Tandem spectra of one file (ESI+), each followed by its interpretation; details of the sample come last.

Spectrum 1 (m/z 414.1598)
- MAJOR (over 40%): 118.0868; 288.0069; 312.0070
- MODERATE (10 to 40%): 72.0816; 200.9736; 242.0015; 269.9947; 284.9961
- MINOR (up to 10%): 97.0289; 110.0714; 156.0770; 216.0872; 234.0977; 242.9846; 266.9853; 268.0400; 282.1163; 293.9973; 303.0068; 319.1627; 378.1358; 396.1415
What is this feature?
Fragments with one fitting formula: 156.0770 C6H10N3O2+, 118.0868 C5H12NO2+, 97.0289 C5H5O2+, 72.0816 C4H10N+. No confident formula. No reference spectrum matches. Retention 1.8 min.

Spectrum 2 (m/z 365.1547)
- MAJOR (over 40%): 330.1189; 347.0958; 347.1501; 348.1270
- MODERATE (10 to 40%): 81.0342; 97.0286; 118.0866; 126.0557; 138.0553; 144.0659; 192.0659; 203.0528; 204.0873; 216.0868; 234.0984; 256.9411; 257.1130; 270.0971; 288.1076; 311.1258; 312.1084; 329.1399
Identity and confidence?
Likely calcium adduct ion: CaC14H31NO5S+. (p = 0.52). Retention 1.9 min.

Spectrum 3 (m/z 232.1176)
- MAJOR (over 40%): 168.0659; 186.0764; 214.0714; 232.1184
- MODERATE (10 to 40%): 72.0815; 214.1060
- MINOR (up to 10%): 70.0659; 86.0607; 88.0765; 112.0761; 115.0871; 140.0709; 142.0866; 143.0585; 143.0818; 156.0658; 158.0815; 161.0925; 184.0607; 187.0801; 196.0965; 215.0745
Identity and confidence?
Ion formula C10H18NO5+; adduct and structure open. (p = 0.99). Retention 1.8 min.
Peak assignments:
- m/z 232.1184 C10H18NO5+ precursor
- m/z 186.0764 C8H12NO4+ (C2H6O lost)
- m/z 168.0659 C8H10NO3+ (C2H8O2 lost)
- m/z 158.0815 C7H12NO3+ (C3H6O2 lost)
- m/z 72.0815 C4H10N+

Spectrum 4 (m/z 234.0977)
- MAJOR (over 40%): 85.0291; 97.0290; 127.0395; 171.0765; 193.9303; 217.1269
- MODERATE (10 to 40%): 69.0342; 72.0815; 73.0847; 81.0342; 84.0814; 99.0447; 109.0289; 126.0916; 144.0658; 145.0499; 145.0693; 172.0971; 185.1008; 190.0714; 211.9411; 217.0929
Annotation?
Fragments with one fitting formula: 172.0971 C8H14NO3+, 145.0499 C6H9O4+, 144.0658 C6H10NO3+, 127.0395 C6H7O3+, 126.0916 C7H12NO+, 99.0447 C5H7O2+, 97.0290 C5H5O2+, 85.0291 C4H5O2+, 84.0814 C5H10N+, 81.0342 C5H5O+, 72.0815 C4H10N+, 69.0342 C4H5O+. No confident formula. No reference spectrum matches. Retention 1.8 min.

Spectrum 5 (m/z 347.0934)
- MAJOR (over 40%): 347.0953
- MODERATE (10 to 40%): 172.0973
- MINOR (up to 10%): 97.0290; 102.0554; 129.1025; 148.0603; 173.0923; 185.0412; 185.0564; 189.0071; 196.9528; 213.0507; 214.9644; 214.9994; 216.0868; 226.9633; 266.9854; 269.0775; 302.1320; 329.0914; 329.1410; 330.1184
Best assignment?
Losses from the precursor: C6H10O5 to 185.0412. Fragments with one fitting formula: 129.1025 C6H13N2O+, 102.0554 C4H8NO2+, 97.0290 C5H5O2+. No confident formula. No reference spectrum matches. Retention 1.8 min.

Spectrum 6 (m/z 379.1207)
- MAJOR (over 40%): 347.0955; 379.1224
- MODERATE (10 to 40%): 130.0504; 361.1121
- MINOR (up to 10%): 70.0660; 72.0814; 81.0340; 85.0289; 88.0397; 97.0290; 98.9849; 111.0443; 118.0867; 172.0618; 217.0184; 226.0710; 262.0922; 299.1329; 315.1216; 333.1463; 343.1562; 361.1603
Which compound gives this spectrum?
Losses from the precursor: H2O to 361.1121, CH4O to 347.0955. Fragments with one fitting formula: 130.0504 C5H8NO3+, 118.0867 C5H12NO2+, 111.0443 C6H7O2+, 97.0290 C5H5O2+, 88.0397 C3H6NO2+, 85.0289 C4H5O2+, 81.0340 C5H5O+, 72.0814 C4H10N+. No confident formula. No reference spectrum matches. Retention 1.8 min.

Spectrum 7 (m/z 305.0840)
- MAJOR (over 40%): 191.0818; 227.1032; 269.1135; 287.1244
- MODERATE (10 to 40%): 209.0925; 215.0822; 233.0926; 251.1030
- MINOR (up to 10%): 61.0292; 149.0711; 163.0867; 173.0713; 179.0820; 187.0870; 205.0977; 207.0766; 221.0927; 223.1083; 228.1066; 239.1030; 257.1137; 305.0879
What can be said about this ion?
Likely calcium adduct ion: CaC10H21N2O4S+. (p = 0.60). Retention 1.8 min.

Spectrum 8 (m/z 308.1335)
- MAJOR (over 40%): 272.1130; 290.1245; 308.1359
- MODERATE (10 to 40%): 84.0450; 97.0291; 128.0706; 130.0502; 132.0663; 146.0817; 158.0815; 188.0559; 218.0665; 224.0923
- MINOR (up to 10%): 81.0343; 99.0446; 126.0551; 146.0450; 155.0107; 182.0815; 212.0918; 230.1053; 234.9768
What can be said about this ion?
C12H22NO8+; most likely C12H21NO8 as [M+H]+. No structure assigned. (p = 0.82). Retention 1.8 min.
Peak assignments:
- m/z 308.1359 C12H22NO8+ precursor
- m/z 290.1245 C12H20NO7+ (H2O lost)
- m/z 224.0923 C11H14NO4+ (CH8O4 lost)
- m/z 218.0665 C8H12NO6+ (C4H10O2 lost)
- m/z 212.0918 C10H14NO4+ (C2H8O4 lost)
- m/z 188.0559 C7H10NO5+
- m/z 182.0815 C9H12NO3+
- m/z 158.0815 C7H12NO3+
- m/z 146.0817 C6H12NO3+
- m/z 146.0450 C5H8NO4+
- m/z 132.0663 C5H10NO3+
- m/z 130.0502 C5H8NO3+
- m/z 128.0706 C6H10NO2+
- m/z 126.0551 C6H8NO2+
- m/z 99.0446 C5H7O2+
- m/z 97.0291 C5H5O2+
- m/z 84.0450 C4H6NO+
- m/z 81.0343 C5H5O+

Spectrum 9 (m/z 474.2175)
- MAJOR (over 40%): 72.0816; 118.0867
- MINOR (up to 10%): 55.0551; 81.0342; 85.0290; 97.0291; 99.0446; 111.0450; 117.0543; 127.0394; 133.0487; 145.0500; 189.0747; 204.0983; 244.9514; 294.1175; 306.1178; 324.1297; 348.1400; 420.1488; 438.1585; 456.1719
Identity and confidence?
Fragments with one fitting formula: 145.0500 C6H9O4+, 118.0867 C5H12NO2+, 97.0291 C5H5O2+, 72.0816 C4H10N+. No confident formula. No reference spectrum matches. Retention 1.8 min.

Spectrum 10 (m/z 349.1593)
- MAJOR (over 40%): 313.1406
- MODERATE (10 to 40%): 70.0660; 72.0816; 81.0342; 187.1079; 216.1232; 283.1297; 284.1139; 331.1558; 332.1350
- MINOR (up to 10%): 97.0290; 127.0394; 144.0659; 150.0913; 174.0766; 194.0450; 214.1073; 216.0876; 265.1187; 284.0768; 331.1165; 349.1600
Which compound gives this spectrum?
C14H25N2O8+; most likely C14H24N2O8 as [M+H]+. No structure assigned. (p = 0.84). Retention 1.8 min.
Peak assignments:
- m/z 349.1600 C14H25N2O8+ precursor
- m/z 332.1350 C14H22NO8+ (NH3 lost)
- m/z 313.1406 C14H21N2O6+ (2 H2O lost)
- m/z 284.1139 C13H18NO6+ (CH7NO2 lost)
- m/z 283.1297 C13H19N2O5+ (CH6O3 lost)
- m/z 265.1187 C13H17N2O4+ (CH8O4 lost)
- m/z 216.1232 C10H18NO4+
- m/z 216.0876 C9H14NO5+
- m/z 214.1073 C10H16NO4+
- m/z 187.1079 C8H15N2O3+
- m/z 174.0766 C7H12NO4+
- m/z 150.0913 C9H12NO+
- m/z 144.0659 C6H10NO3+
- m/z 127.0394 C6H7O3+
- m/z 97.0290 C5H5O2+
- m/z 81.0342 C5H5O+
- m/z 72.0816 C4H10N+
- m/z 70.0660 C4H8N+

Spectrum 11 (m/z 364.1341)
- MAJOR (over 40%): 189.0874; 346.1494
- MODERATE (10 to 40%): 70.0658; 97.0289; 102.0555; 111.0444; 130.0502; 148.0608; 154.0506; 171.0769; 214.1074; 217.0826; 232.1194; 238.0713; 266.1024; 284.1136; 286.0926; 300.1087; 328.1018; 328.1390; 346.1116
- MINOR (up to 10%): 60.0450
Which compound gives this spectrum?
Ion formula C13H22N3O9+; adduct and structure open. (p = 0.98). Retention 1.8 min.
Peak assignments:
- m/z 286.0926 C12H16NO7+ (CH6N2O2 lost)
- m/z 238.0713 C11H12NO5+
- m/z 232.1194 C10H18NO5+
- m/z 217.0826 C8H13N2O5+
- m/z 214.1074 C10H16NO4+
- m/z 189.0874 C7H13N2O4+
- m/z 171.0769 C7H11N2O3+
- m/z 154.0506 C7H8NO3+
- m/z 148.0608 C5H10NO4+
- m/z 130.0502 C5H8NO3+
- m/z 111.0444 C6H7O2+
- m/z 102.0555 C4H8NO2+
- m/z 97.0289 C5H5O2+
- m/z 70.0658 C4H8N+
- m/z 60.0450 C2H6NO+

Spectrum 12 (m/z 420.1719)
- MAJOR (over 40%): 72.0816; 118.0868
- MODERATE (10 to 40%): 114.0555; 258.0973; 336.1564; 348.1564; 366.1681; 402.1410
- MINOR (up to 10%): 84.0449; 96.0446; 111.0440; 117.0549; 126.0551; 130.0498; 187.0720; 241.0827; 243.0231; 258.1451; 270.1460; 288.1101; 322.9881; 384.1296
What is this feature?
Fragments with one fitting formula: 126.0551 C6H8NO2+, 118.0868 C5H12NO2+, 117.0549 C5H9O3+, 114.0555 C5H8NO2+, 111.0440 C6H7O2+, 96.0446 C5H6NO+, 84.0449 C4H6NO+, 72.0816 C4H10N+. No confident formula. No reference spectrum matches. Retention 1.8 min.

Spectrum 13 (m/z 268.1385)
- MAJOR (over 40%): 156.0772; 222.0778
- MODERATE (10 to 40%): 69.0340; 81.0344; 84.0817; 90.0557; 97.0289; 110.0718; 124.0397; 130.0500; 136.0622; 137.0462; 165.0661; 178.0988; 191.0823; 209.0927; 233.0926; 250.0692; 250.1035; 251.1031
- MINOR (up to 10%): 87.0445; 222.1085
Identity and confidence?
Tentative composition C10H22NO7+. Another ion of the same compound would help confirm this. Retention 1.8 min.

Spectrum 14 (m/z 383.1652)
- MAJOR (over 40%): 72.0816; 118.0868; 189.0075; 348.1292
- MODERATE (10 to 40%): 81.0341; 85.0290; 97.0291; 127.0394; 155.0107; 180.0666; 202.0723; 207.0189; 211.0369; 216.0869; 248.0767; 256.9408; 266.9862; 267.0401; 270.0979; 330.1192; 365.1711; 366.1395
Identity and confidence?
Likely metal adduct ion. (p = 0.54). Retention 1.8 min.

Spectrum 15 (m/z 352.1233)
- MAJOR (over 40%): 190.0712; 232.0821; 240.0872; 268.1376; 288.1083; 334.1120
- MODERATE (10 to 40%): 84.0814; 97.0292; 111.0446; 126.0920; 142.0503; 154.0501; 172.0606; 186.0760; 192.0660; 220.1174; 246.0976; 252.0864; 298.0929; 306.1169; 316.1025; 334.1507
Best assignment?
C13H22NO10+; most likely C13H21NO10 as [M+H]+. No structure assigned. (p = 0.85). Retention 1.8 min.
Peak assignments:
- m/z 298.0929 C13H16NO7+ (3 H2O lost)
- m/z 288.1083 C12H18NO7+ (CH2O2 + H2O lost)
- m/z 246.0976 C10H16NO6+
- m/z 240.0872 C11H14NO5+
- m/z 232.0821 C9H14NO6+
- m/z 192.0660 C10H10NO3+
- m/z 190.0712 C7H12NO5+
- m/z 186.0760 C8H12NO4+
- m/z 172.0606 C7H10NO4+
- m/z 154.0501 C7H8NO3+
- m/z 142.0503 C6H8NO3+
- m/z 126.0920 C7H12NO+
- m/z 111.0446 C6H7O2+
- m/z 97.0292 C5H5O2+
- m/z 84.0814 C5H10N+

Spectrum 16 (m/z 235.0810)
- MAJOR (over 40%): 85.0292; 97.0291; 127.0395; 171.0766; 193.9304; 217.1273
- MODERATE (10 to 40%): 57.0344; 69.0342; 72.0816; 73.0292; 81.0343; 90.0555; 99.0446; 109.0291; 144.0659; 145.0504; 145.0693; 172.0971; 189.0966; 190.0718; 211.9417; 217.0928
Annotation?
Losses from the precursor: C6H10O5 to 73.0292. Fragments with one fitting formula: 172.0971 C8H14NO3+, 171.0766 C7H11N2O3+, 145.0504 C6H9O4+, 144.0659 C6H10NO3+, 127.0395 C6H7O3+, 109.0291 C6H5O2+, 99.0446 C5H7O2+, 97.0291 C5H5O2+, 90.0555 C3H8NO2+, 85.0292 C4H5O2+, 81.0343 C5H5O+, 73.0292 C3H5O2+, 72.0816 C4H10N+, 69.0342 C4H5O+. No confident formula. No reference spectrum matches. Retention 1.8 min.

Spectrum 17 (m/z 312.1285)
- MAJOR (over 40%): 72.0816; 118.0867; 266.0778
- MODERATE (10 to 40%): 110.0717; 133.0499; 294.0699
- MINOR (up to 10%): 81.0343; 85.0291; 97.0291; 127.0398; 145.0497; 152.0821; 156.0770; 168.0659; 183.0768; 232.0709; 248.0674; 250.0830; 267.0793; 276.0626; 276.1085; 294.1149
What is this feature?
Tentative composition C11H22NO9+. Another ion of the same compound would help confirm this. (p = 0.61). Retention 1.8 min.
Peak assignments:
- m/z 145.0497 C6H9O4+
- m/z 133.0499 C5H9O4+
- m/z 127.0398 C6H7O3+
- m/z 118.0867 C5H12NO2+
- m/z 97.0291 C5H5O2+
- m/z 85.0291 C4H5O2+
- m/z 72.0816 C4H10N+

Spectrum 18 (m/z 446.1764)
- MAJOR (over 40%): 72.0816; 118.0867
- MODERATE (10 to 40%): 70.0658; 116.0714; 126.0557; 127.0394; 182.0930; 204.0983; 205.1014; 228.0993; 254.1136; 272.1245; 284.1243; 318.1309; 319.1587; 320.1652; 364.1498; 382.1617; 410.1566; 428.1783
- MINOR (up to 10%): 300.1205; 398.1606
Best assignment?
Losses from the precursor: 2 H2O to 410.1566, CH2O2 + H2O to 382.1617, C6H10O5 to 284.1243. Fragments with one fitting formula: 127.0394 C6H7O3+, 126.0557 C6H8NO2+, 118.0867 C5H12NO2+, 116.0714 C5H10NO2+, 72.0816 C4H10N+, 70.0658 C4H8N+. Often a marker: 70.0658 (proline immonium); isomers are possible. No confident formula. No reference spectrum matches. Retention 1.8 min.

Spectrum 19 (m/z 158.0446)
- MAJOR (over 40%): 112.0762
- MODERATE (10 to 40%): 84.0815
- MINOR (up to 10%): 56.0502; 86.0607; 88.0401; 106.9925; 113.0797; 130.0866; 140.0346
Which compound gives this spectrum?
Fragments with one fitting formula: 140.0346 C6H6NO3+. No confident formula. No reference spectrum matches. Retention 1.8 min.

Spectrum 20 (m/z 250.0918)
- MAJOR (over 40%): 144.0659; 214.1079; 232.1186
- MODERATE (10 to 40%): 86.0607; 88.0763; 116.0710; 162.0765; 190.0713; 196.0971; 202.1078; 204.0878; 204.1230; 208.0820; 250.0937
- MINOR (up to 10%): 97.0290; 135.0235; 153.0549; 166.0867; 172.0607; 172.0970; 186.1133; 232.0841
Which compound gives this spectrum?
Ion formula C9H16NO7+; adduct and structure open. (p = 0.91). Retention 1.8 min.
Peak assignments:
- m/z 250.0937 C9H16NO7+ precursor
- m/z 208.0820 C7H14NO6+ (C2H2O lost)
- m/z 204.0878 C8H14NO5+ (CH2O2 lost)
- m/z 190.0713 C7H12NO5+ (C2H4O2 lost)
- m/z 172.0970 C8H14NO3+ (CH2O4 lost)
- m/z 172.0607 C7H10NO4+ (C2H6O3 lost)
- m/z 162.0765 C6H12NO4+ (C3H4O3 lost)
- m/z 153.0549 C8H9O3+ (CH7NO4 lost)
- m/z 144.0659 C6H10NO3+
- m/z 116.0710 C5H10NO2+
- m/z 97.0290 C5H5O2+
- m/z 88.0763 C4H10NO+
- m/z 86.0607 C4H8NO+

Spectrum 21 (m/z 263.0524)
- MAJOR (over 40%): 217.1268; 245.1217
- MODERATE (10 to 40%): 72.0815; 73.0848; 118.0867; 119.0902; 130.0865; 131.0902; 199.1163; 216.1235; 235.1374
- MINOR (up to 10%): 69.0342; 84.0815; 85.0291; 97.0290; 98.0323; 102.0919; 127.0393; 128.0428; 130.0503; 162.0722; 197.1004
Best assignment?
Fragments with one fitting formula: 130.0865 C6H12NO2+, 130.0503 C5H8NO3+, 127.0393 C6H7O3+, 118.0867 C5H12NO2+, 97.0290 C5H5O2+. No confident formula. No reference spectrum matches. Retention 1.8 min.

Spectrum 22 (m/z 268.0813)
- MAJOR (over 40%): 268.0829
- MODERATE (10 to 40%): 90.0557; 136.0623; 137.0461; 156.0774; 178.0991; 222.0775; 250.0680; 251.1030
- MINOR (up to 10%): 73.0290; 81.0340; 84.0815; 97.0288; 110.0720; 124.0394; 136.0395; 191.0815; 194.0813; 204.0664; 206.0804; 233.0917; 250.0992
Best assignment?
C12H14NO6+; most likely C12H13NO6 as [M+H]+. No structure assigned. Retention 1.8 min.

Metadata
Source given for the study: cereal vinegar sediment (food)
MS platform: Q Exactive HF-X
Extract: 80% methanol
Material: cereal vinegar sediment
Method: positive mode, HSS T3, Q Exactive HF-X
Title: LC-MS raw data for cereal vinegar sediments
